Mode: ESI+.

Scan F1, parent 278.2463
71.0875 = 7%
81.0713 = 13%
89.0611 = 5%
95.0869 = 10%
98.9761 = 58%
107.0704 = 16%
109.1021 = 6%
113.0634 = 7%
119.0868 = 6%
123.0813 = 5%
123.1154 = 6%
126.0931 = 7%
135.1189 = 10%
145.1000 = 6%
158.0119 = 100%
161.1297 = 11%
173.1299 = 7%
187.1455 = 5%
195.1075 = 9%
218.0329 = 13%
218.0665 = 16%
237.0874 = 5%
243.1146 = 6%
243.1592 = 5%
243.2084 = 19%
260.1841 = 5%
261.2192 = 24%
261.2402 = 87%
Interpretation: Precursor loses NH3 to 261.2192, H2O + NH3 to 243.2084. No formula scored well. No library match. Observed at 1.6 min.

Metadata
Species: Homo sapiens
Study design: Glioblastoma stem-like cells (GSC 8-11) were transduced with lentiviral shRNA against ACADM (two hairpins) or a scrambled control to see how lipid levels change when ACADM is knocked down. Each sample was split into four replicates for lipidomics.
Genotype: scrambled shRNA control
Material: cultured cells
Strain: GSC 8-11
Study: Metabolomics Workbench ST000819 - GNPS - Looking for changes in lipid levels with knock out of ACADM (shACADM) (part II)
